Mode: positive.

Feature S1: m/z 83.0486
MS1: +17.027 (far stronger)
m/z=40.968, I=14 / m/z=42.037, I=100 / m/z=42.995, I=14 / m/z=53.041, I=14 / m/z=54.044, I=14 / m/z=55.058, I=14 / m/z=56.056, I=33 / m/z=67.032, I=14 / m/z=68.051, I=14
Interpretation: Ion formula C5H7O+; adduct and structure open. Another ion of the same compound would help confirm this. Some main peaks are unassigned, so the spectrum may be mixed. It comes off at 363 s.

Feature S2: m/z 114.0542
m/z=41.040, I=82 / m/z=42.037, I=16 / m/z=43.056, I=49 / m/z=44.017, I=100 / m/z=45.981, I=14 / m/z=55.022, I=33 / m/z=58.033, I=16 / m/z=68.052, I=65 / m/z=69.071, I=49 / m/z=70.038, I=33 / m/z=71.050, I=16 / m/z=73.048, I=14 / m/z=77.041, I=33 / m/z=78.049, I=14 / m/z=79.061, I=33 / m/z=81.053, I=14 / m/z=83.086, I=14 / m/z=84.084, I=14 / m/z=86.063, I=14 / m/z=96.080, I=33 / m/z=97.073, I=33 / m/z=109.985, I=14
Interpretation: Ion formula probably C5H8NO2+. Possibly formed in the source. Some main peaks are unassigned, so the spectrum may be mixed. It comes off at 363 s.

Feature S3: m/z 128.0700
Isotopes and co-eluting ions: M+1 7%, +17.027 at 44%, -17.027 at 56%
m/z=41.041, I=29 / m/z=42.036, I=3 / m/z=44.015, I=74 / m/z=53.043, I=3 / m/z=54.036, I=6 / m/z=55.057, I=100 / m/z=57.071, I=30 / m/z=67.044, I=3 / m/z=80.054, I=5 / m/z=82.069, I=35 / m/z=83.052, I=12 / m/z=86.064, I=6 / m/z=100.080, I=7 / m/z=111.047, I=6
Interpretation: Ion formula probably C6H10NO2+. Possibly formed in the source. Some main peaks are unassigned, so the spectrum may be mixed. It comes off at 363 s.

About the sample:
Source: Haliotis discus hannai
MS platform: ABI Sciex 5600 TripleTOF
This injection: material: hepatopancreas; acclimation: 30 °C for 62 days; method: positive ion mode, HILIC; treatment: 31 °C acute heat for 3 hours; heat exposure: group H exposure to 31°C for 3hours; chromatography: HILIC; Acquity UPLC BEH Amide (100 x 2.1mm, 1.7µm)
Study: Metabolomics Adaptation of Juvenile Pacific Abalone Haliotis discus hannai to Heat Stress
